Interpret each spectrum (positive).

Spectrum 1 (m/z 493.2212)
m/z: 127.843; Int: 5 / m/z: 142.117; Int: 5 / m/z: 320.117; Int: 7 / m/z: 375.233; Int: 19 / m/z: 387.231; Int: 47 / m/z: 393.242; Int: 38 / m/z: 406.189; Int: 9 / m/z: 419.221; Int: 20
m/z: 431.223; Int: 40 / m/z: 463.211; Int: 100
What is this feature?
Mass differences fit CH2O to 463.211, C2H2O3 to 419.221. Observed at 5.0 min.

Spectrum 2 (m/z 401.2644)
m/z: 76.039; Int: 13 C2H6NO2+ / m/z: 205.195; Int: 6 C15H25+ / m/z: 223.205; Int: 7 C15H27O+ / m/z: 251.200; Int: 5 C16H27O2+ / m/z: 268.227; Int: 7 C16H30NO2+ / m/z: 269.210; Int: 6 / m/z: 280.227; Int: 31 C17H30NO2+ / m/z: 287.221; Int: 100 C16H31O4+
m/z: 308.222; Int: 9 C18H30NO3+ (C2H7NO3 lost) / m/z: 326.232; Int: 13 C18H32NO4+ (C2H5NO2 lost)
Which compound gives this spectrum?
[M+H]+ of C20H36N2O6; a weak lead is O=C(O)CNC(=O)CCCCCCCCCCCCCCC(=O)NCC(=O)O or something close to it. Observed at 5.1 min.
Ranked candidates for C20H36N2O6 [M+H]+: O=C(O)CNC(=O)CCCCCCCCCCCCCCC(=O)NCC(=O)O: 0.41; O=C(O)CCCCCCCCCCCCCCC(=O)NCC(=O)NCC(=O)O (in silico): 0.06; not listed: 0.53

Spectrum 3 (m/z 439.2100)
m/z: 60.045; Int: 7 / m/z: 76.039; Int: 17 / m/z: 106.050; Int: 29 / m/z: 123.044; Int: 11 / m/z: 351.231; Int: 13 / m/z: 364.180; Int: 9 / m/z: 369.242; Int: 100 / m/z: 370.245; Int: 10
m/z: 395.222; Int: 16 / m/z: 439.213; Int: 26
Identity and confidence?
By mass alone: 123.044 C7H7O2+, 106.050 C3H8NO3+, 76.039 C2H6NO2+, 60.045 C2H6NO+. Observed at 5.1 min.

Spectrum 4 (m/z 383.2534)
m/z: 76.039; Int: 7 C2H6NO2+ / m/z: 223.206; Int: 5 C15H27O+ / m/z: 268.227; Int: 16 C16H30NO2+ / m/z: 269.210; Int: 6 C16H29O3+ / m/z: 280.227; Int: 35 C17H30NO2+ / m/z: 287.221; Int: 100 C16H31O4+ (C4H4N2O lost) / m/z: 288.225; Int: 9 / m/z: 298.236; Int: 8
m/z: 308.222; Int: 15 C18H30NO3+ (C2H5NO2 lost) / m/z: 326.232; Int: 21 C18H32NO4+ (C2H3NO lost)
Best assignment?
Tentative composition C20H35N2O5+. Observed at 5.1 min.

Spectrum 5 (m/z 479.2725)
m/z: 128.032; Int: 10 C3H7NNaO3+ / m/z: 316.224; Int: 33 C18H31NNaO2+ / m/z: 342.241; Int: 5 / m/z: 373.245; Int: 4 C20H34N2NaO3+ / m/z: 374.230; Int: 31 C20H33NNaO4+ / m/z: 392.240; Int: 20 C20H35NNaO5+ (C3H5NO2 lost) / m/z: 404.241; Int: 5 C21H35NNaO5+ (C2H5NO2 lost) / m/z: 417.272; Int: 41 C22H38N2NaO4+ (CH2O3 lost)
m/z: 461.262; Int: 56 C23H38N2NaO6+ (H2O lost) / m/z: 479.272; Int: 100 precursor
Which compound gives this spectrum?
Ion C23H40N2NaO7+, likely [M+Na]+ of C23H40N2O7; structure open. This ion alone may not settle the call. Observed at 5.2 min.

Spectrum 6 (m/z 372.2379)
m/z: 60.045; Int: 73 C2H6NO+ / m/z: 88.039; Int: 15 C3H6NO2+ / m/z: 106.050; Int: 100 C3H8NO3+ / m/z: 121.101; Int: 23 C9H13+ / m/z: 249.184; Int: 38 C16H25O2+ / m/z: 290.211; Int: 29 C18H28NO2+ (CH6O4 lost) / m/z: 308.218; Int: 16 / m/z: 336.212; Int: 20
m/z: 353.247; Int: 22 / m/z: 354.251; Int: 14
Annotation?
Ion C19H34NO6+, likely [M+H]+ of C19H33NO6; structure open. Observed at 5.3 min.

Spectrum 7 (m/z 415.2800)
m/z: 76.039; Int: 14 C2H6NO2+ / m/z: 237.221; Int: 6 C16H29O+ / m/z: 265.216; Int: 6 C17H29O2+ / m/z: 282.242; Int: 7 C17H32NO2+ / m/z: 294.242; Int: 24 C18H32NO2+ / m/z: 301.237; Int: 100 C17H33O4+ / m/z: 302.240; Int: 9 / m/z: 311.197; Int: 8 C16H27N2O4+
m/z: 322.238; Int: 7 C19H32NO3+ (C2H7NO3 lost) / m/z: 340.248; Int: 12 C19H34NO4+ (C2H5NO2 lost)
Best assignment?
Tentative composition C21H39N2O6+. Observed at 5.4 min.
Ranked candidates: CCC(CC(C)CC(C)CC(C)CC(C)C(=O)NCC(=O)O)C(=O)NCC(=O)O as [M+H]+: 0.10; 17-(2,5-dioxopyrrolidin-1-yl)oxy-17-oxoheptadecanoic acid, O=C(O)CCCCCCCCCCCCCCCC(=O)ON1C(=O)CCC1=O as [M+NH4]+: 0.05; not listed: 0.85

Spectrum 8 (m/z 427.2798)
m/z: 76.039; Int: 21 C2H6NO2+ / m/z: 121.101; Int: 20 C9H13+ / m/z: 135.117; Int: 18 C10H15+ / m/z: 277.216; Int: 100 C18H29O2+ / m/z: 288.232; Int: 19 C19H30NO+ / m/z: 289.214; Int: 9 / m/z: 295.226; Int: 12 C18H31O3+ / m/z: 306.242; Int: 91 C19H32NO2+
m/z: 324.253; Int: 35 C19H34NO3+ / m/z: 352.248; Int: 11 C20H34NO4+ (C2H5NO2 lost)
What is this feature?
Tentative composition C22H39N2O6+. Observed at 5.4 min.

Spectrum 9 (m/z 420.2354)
m/z: 128.032; Int: 56 C3H7NNaO3+ / m/z: 155.010; Int: 14 / m/z: 171.138; Int: 22 C10H19O2+ / m/z: 315.192; Int: 11 C18H28NaO3+ / m/z: 333.203; Int: 6 C18H30NaO4+ (C3H5NO2 lost) / m/z: 355.264; Int: 16 / m/z: 356.265; Int: 4 / m/z: 358.234; Int: 16 C20H33NNaO3+ (CH2O3 lost)
m/z: 402.224; Int: 37 C21H33NNaO5+ (H2O lost) / m/z: 420.235; Int: 100 precursor
What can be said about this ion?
Tentative composition C21H35NNaO6+. Observed at 5.6 min.

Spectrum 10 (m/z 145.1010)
m/z: 62.929; Int: 2 / m/z: 91.054; Int: 3 C7H7+ (C4H6 lost) / m/z: 103.054; Int: 5 C8H7+ (C3H6 lost) / m/z: 105.070; Int: 11 C8H9+ (C3H4 lost) / m/z: 117.070; Int: 10 C9H9+ (C2H4 lost) / m/z: 121.966; Int: 12 / m/z: 129.070; Int: 4 C10H9+ (CH4 lost) / m/z: 130.078; Int: 7 C10H10+•
m/z: 143.086; Int: 3 / m/z: 145.101; Int: 100 precursor
What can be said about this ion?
Composition C11H13+; not identified further. Observed at 5.7 min.

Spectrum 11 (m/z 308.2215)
m/z: 67.054; Int: 19 C5H7+ / m/z: 95.086; Int: 22 C7H11+ / m/z: 111.081; Int: 34 C7H11O+ / m/z: 112.039; Int: 78 C5H6NO2+ / m/z: 202.896; Int: 21 / m/z: 220.906; Int: 100 / m/z: 238.916; Int: 18 / m/z: 243.922; Int: 19
m/z: 280.227; Int: 27 C17H30NO2+ (CO lost) / m/z: 308.221; Int: 45 precursor
What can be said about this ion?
Composition C18H30NO3+; not identified further. Observed at 5.8 min.

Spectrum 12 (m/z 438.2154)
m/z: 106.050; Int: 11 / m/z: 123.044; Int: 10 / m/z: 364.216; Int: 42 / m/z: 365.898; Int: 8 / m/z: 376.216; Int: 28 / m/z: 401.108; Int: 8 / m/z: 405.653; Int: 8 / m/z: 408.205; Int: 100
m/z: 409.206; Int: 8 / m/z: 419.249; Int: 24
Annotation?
Mass differences fit CH2O to 408.205, C2H2O3 to 364.216. By mass alone: 123.044 C7H7O2+, 106.050 C3H8NO3+. Candidate ion formulas, none certain: C19H36NO8S+, score 0.20. Observed at 5.9 min.

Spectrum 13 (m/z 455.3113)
m/z: 76.039; Int: 25 C2H6NO2+ / m/z: 95.085; Int: 9 C7H11+ / m/z: 121.101; Int: 29 C9H13+ / m/z: 135.117; Int: 20 C10H15+ / m/z: 305.247; Int: 82 C20H33O2+ / m/z: 306.250; Int: 10 / m/z: 316.263; Int: 23 C21H34NO+ / m/z: 334.274; Int: 100 C21H36NO2+
m/z: 352.284; Int: 30 C21H38NO3+ / m/z: 409.274; Int: 37
Annotation?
Tentative composition C24H43N2O6+. Observed at 6.0 min.

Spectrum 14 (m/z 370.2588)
m/z: 76.039; Int: 31 C2H6NO2+ / m/z: 81.070; Int: 11 C6H9+ / m/z: 121.101; Int: 31 C9H13+ / m/z: 135.117; Int: 29 C10H15+ / m/z: 149.133; Int: 12 C11H17+ / m/z: 277.216; Int: 100 C18H29O2+ (C2H7NO3 lost) / m/z: 288.232; Int: 15 C19H30NO+ (CH6O4 lost) / m/z: 306.242; Int: 72 C19H32NO2+ (CH2O2 + H2O lost)
m/z: 324.254; Int: 12 C19H34NO3+ (CH2O2 lost) / m/z: 324.326; Int: 19
Identity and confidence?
A weak lead: FA 18:2;O2 amide of glycine, C20H35NO5, [M+H]+. Observed at 6.1 min.

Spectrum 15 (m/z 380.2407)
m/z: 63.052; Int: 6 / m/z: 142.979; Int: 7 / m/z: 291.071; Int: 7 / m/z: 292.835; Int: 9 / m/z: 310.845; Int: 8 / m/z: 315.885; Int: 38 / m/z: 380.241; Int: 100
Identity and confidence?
Composition C19H35NNaO5+; not identified further. This ion alone may not settle the call. Observed at 6.3 min.

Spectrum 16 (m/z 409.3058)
m/z: 67.055; Int: 3 / m/z: 81.070; Int: 6 C6H9+ / m/z: 83.060; Int: 11 C4H7N2+ / m/z: 84.044; Int: 20 C4H6NO+ / m/z: 95.086; Int: 6 C7H11+ / m/z: 101.071; Int: 12 C4H9N2O+ / m/z: 109.101; Int: 5 C8H13+ / m/z: 129.066; Int: 35 C5H9N2O2+
m/z: 130.050; Int: 100 C5H8NO3+ / m/z: 147.076; Int: 36 C5H11N2O3+
Identity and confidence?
A weak lead: FA 18:2 amide of glutamine, C23H40N2O4, [M+H]+. Observed at 7.2 min.

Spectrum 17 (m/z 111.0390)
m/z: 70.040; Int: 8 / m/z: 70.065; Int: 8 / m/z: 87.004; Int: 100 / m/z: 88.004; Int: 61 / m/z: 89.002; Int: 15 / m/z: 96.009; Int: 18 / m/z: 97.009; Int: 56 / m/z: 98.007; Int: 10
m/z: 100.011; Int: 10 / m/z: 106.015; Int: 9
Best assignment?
Unassigned. Observed at 7.7 min.

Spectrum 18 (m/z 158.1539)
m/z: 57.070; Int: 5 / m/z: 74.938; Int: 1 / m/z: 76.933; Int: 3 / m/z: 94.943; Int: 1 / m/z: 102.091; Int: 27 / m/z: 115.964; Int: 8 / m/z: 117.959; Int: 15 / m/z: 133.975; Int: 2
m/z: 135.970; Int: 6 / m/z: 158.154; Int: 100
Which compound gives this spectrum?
Ion C9H20NO+, likely [M+H]+ of C9H19NO; structure open. Observed at 8.3 min.

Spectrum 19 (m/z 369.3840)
m/z: 84.959; Int: 2 / m/z: 90.977; Int: 4 / m/z: 276.863; Int: 3 / m/z: 294.875; Int: 3 / m/z: 324.326; Int: 100 C21H42NO+ (C2H7N lost) / m/z: 325.330; Int: 8 / m/z: 327.077; Int: 11 / m/z: 328.084; Int: 3
m/z: 369.385; Int: 41 precursor
Best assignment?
Ion C23H49N2O+, likely [M+H]+ of C23H48N2O; structure open. This scan alone may not settle the call. Observed at 12.0 min.
Ranked candidates for C23H48N2O [M+H]+: Stearamidopropyl dimethylamine, CCCCCCCCCCCCCCCCCC(=O)NCCCN(C)C: 0.37; N-[3-(dimethylamino)propyl]-16-methylheptadecanamide, CC(C)CCCCCCCCCCCCCCC(=O)NCCCN(C)C: 0.24; N-[1-(dimethylamino)propan-2-yl]octadecanamide, CCCCCCCCCCCCCCCCCC(=O)NC(C)CN(C)C: 0.05; not listed: 0.34

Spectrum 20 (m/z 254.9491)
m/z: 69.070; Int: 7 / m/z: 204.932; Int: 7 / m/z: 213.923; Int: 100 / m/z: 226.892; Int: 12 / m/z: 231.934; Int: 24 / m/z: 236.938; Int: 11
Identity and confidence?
Reads as inorganic or metal-containing ion. Observed at 13.4 min.

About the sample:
Source given for the study: Mammalia
Instrument: Q Exactive
Run details: extract: 50% methanol; method: LC-MS/MS, Q Exactive, DDA; material: in vitro digested food
Title: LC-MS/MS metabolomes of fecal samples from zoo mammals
Keywords: Feces
